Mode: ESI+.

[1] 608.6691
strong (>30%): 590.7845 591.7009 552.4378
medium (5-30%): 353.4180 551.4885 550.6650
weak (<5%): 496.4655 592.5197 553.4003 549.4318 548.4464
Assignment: Reads as inorganic or metal-containing ion. (p = 0.80). RT 4872 s.

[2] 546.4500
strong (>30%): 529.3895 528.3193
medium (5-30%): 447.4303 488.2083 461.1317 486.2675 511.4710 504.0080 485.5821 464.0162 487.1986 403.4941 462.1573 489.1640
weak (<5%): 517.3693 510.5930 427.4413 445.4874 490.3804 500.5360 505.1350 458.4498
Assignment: Ion formula probably C34H60NO4+. A better scan would help confirm this. RT 4891 s.

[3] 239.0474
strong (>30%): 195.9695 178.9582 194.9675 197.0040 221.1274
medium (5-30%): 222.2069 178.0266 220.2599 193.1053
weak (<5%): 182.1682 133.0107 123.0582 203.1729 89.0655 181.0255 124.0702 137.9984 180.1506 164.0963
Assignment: Reads as inorganic or metal-containing ion. A better scan would help confirm this. (p = 0.78). RT 4928 s.

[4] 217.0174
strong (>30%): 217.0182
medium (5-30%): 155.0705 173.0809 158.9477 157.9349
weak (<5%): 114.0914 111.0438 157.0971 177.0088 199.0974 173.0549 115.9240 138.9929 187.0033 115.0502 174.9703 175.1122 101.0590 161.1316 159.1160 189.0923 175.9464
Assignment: No confident formula. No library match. RT 4884 s.

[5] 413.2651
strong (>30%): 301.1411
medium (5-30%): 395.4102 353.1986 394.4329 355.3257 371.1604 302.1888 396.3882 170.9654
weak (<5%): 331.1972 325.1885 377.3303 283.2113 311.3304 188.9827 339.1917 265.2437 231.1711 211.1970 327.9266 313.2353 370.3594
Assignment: Ion C24H38NaO4+, likely [M+Na]+ of C24H38O4; structure open. Likely class: Benzene and substituted derivatives. (p = 0.74). RT 4932 s.
Possible structures for C24H38O4 [M+Na]+ (probability): 0.09 Diisooctyl phthalate, CC(C)CCCCCOC(=O)c1ccccc1C(=O)OCCCCCC(C)C | 0.07 Dioctyl Phthalate, CCCCCCCCOC(=O)c1ccccc1C(=O)OCCCCCCCC | 0.84 something else
Peak assignments: 301.1411 = C16H22NaO4+

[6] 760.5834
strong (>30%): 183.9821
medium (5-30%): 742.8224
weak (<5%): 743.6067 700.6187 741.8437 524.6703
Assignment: Ion formula C42H83NO8P+; adduct and structure open. A better scan would help confirm this. Some main peaks are unassigned, so the spectrum may be mixed. RT 4884 s.

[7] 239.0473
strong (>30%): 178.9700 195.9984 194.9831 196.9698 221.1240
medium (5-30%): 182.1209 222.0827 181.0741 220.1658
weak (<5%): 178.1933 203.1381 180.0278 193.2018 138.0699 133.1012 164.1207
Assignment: Reads as inorganic or metal-containing ion. A better scan would help confirm this. (p = 0.78). RT 4855 s.

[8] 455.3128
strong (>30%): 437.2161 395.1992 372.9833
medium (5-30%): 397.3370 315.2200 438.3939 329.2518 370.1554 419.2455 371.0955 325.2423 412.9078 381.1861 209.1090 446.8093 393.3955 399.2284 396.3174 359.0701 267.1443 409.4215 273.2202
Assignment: Ion formula probably C27H44NaO4+. Another ion of the same compound would help confirm this. RT 4874 s.

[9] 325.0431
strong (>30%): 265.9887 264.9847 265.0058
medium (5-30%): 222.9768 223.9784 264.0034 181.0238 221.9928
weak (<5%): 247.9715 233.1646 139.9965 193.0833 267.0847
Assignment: Likely calcium adduct ion: CaC16H15NO2S+. (p = 0.63). RT 4878 s.

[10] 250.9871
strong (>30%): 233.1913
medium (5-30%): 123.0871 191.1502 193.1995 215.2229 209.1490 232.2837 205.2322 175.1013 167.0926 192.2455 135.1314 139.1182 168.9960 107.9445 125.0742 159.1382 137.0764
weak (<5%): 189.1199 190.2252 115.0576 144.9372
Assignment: Reads as inorganic or metal-containing ion. A better scan would help confirm this. (p = 0.78). RT 4925 s.

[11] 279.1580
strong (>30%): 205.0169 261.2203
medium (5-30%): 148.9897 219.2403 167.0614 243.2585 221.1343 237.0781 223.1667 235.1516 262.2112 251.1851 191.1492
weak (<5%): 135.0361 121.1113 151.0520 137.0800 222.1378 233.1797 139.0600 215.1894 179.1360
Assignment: Ion formula probably C16H23O4+. A better scan would help confirm this. Some main peaks are unassigned, so the spectrum may be mixed. RT 4894 s.

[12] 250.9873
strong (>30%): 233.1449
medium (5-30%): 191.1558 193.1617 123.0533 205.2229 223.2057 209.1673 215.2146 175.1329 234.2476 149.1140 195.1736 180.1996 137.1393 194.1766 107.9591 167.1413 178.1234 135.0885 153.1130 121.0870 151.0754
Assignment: Reads as inorganic or metal-containing ion. A better scan would help confirm this. (p = 0.78). RT 4860 s.

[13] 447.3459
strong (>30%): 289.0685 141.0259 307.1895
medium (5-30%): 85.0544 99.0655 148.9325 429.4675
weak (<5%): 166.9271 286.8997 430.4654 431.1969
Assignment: Ion formula probably C28H47O4+. A better scan would help confirm this. Some main peaks are unassigned, so the spectrum may be mixed. RT 4898 s.

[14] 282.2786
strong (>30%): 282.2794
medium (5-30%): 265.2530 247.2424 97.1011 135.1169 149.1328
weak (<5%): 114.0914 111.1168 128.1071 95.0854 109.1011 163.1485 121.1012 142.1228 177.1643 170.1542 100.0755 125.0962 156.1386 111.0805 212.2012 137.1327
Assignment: A weak lead: FA 18:1 amide, C18H35NO, [M+H]+. (p = 0.61). RT 4913 s.
Peak assignments: 95.0854 = C7H11+ | 97.1011 = C7H13+ | 100.0755 = C5H10NO+ | 109.1011 = C8H13+ | 111.0805 = C7H11O+ | 111.1168 = C8H15+ | 114.0914 = C6H12NO+ | 121.1012 = C9H13+ | 125.0962 = C8H13O+ | 128.1071 = C7H14NO+ | 135.1169 = C10H15+ | 137.1327 = C10H17+ | 142.1228 = C8H16NO+ | 149.1328 = C11H17+ | 156.1386 = C9H18NO+ | 170.1542 = C10H20NO+ | 212.2012 = C13H26NO+ | 247.2424 = C18H31+ | 265.2530 = C18H33O+ | 282.2794 = precursor

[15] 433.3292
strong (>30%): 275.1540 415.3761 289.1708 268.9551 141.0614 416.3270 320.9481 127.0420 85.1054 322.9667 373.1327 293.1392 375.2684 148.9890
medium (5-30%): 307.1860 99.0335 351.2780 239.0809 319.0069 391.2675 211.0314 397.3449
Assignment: Ion formula probably C27H45O4+. A better scan would help confirm this. Some main peaks are unassigned, so the spectrum may be mixed. RT 4920 s.

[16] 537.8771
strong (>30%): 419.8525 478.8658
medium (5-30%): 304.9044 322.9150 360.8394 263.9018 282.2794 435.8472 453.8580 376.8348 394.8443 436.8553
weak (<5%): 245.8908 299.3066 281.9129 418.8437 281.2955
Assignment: Reads as inorganic or metal-containing ion. (p = 0.80). RT 4868 s.

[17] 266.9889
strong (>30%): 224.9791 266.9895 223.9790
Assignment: Reads as inorganic or metal-containing ion. (p = 0.80). RT 4881 s.

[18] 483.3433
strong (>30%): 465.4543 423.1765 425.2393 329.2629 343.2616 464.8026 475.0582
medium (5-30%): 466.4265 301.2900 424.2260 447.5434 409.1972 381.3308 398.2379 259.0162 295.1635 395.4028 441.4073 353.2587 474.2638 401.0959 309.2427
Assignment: Ion formula probably C29H48NaO4+. Another ion of the same compound would help confirm this. RT 4887 s.

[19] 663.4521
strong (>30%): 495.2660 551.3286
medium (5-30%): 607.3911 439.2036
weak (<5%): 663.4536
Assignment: Tentatively Tris(2,4-di-tert-butylphenyl)phosphate, CC(C)(C)c1ccc(OP(=O)(Oc2ccc(C(C)(C)C)cc2C(C)(C)C)Oc2ccc(C(C)(C)C)cc2C(C)(C)C)c(C(C)(C)C)c1 (C42H63O4P, [M+H]+). Likely class: Organic phosphoric acids and derivatives. (p = 0.54). RT 4899 s.
Possible structures for C42H63O4P [M+H]+ (probability): 0.54 Tris(2,4-di-tert-butylphenyl)phosphate, CC(C)(C)c1ccc(OP(=O)(Oc2ccc(C(C)(C)C)cc2C(C)(C)C)Oc2ccc(C(C)(C)C)cc2C(C)(C)C)c(C(C)(C)C)c1 | 0.04 tris(3,5-ditert-butylphenyl) phosphate, CC(C)(C)c1cc(OP(=O)(Oc2cc(C(C)(C)C)cc(C(C)(C)C)c2)Oc2cc(C(C)(C)C)cc(C(C)(C)C)c2)cc(C(C)(C)C)c1 | 0.42 something else
Peak assignments: 439.2036 = C26H32O4P+ | 495.2660 = C30H40O4P+ | 551.3286 = C34H48O4P+ | 607.3911 = C38H56O4P+ | 663.4536 = precursor

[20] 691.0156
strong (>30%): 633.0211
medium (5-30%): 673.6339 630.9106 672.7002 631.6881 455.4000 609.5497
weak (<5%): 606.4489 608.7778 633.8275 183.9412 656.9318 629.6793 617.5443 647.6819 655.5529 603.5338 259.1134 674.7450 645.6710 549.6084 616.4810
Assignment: Reads as inorganic or metal-containing ion. (p = 0.65). RT 4907 s.

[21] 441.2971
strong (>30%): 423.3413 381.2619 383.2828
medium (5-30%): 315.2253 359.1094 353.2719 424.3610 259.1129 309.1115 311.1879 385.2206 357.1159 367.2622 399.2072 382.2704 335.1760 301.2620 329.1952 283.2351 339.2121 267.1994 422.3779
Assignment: Ion formula probably C26H42NaO4+. Another ion of the same compound would help confirm this. Some main peaks are unassigned, so the spectrum may be mixed. RT 4911 s.

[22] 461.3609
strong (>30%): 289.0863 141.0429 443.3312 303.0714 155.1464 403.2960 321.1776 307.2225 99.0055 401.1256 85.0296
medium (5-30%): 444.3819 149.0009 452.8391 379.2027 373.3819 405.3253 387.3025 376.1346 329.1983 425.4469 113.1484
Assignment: Ion formula probably C29H49O4+. Some main peaks are unassigned, so the spectrum may be mixed. RT 4916 s.

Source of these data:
Organism or sample type: Homo sapiens
Instrument: LTQ Orbitrap Velos
Method: lipidomics, positive mode
Treatment: MERS-CoV delta16 mutant infection
Material: Calu-3 2B4 cells
Time: 0 hours
Study: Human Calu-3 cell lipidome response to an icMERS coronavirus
